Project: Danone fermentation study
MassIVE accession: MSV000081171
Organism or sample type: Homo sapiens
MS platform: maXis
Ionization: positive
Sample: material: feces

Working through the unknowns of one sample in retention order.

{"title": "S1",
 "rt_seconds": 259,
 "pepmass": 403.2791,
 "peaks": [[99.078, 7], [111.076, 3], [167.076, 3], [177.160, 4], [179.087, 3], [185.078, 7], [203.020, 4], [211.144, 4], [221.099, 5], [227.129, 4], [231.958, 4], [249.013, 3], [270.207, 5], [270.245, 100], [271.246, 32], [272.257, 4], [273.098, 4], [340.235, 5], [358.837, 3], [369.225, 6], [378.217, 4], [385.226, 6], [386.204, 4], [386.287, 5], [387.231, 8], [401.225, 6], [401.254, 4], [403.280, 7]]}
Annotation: Best ion formula, uncertain: C20H39N2O6+.

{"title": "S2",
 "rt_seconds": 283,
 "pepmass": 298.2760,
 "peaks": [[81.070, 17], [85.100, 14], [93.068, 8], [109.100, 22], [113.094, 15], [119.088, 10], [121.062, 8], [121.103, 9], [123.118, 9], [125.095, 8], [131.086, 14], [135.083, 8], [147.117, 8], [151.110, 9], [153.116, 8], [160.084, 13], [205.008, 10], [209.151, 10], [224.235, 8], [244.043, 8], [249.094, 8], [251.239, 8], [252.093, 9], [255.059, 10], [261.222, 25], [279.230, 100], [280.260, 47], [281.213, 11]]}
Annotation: Low-mass fragments fit 81.070 C6H9+.

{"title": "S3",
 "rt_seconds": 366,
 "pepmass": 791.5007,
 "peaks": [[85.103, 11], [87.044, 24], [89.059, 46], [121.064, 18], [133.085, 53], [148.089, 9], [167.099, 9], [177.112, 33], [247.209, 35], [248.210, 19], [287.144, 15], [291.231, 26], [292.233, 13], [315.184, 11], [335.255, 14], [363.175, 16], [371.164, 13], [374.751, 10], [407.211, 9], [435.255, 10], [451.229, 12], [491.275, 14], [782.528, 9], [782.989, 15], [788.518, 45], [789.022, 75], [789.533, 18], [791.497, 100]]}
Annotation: Low-mass fragments fit 89.059 C4H9O2+, 87.044 C4H7O2+.

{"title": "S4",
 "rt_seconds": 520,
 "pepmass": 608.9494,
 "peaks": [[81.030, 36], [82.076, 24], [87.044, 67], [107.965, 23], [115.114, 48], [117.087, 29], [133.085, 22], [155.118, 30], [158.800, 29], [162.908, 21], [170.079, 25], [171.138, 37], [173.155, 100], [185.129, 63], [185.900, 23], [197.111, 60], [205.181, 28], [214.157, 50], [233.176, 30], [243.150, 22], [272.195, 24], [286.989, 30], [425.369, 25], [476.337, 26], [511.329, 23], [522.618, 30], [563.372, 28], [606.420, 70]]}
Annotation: Low-mass fragments fit 155.118 C8H15N2O+, 87.044 C4H7O2+.

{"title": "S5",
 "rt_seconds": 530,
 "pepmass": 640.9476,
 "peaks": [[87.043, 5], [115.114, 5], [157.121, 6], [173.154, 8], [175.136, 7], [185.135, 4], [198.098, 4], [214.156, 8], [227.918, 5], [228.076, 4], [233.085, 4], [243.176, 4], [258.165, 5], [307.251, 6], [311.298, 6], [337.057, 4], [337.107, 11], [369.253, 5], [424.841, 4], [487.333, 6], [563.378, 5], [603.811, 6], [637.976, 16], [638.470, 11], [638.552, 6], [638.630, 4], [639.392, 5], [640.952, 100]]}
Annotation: Low-mass fragments fit 173.154 C10H21O2+, 87.043 C4H7O2+.

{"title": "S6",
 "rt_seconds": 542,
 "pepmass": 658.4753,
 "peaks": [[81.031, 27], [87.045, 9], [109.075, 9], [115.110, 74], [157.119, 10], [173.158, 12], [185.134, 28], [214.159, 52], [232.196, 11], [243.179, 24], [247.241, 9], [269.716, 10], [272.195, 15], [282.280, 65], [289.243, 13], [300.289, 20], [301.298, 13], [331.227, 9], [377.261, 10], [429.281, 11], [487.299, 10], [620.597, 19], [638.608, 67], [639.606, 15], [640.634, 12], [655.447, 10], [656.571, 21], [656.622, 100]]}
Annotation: Low-mass fragments fit 109.075 C6H9N2+, 87.045 C4H7O2+.

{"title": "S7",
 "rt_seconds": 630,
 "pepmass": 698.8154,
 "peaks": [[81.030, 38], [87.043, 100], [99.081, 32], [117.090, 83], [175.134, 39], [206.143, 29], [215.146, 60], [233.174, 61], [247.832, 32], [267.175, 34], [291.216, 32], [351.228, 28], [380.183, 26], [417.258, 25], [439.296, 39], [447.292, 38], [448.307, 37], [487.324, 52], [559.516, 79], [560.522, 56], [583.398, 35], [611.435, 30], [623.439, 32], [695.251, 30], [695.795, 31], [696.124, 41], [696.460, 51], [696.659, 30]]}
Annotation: Low-mass fragments fit 99.081 C6H11O+, 87.043 C4H7O2+.

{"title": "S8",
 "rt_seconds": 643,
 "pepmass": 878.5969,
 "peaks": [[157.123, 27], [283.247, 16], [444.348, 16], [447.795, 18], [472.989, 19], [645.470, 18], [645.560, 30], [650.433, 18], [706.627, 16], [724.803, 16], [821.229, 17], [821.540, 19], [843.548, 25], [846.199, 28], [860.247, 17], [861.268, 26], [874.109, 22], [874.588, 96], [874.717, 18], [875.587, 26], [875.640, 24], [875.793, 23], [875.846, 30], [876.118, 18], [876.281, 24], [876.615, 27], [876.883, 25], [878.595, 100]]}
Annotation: Low-mass fragments fit 157.123 C9H17O2+.
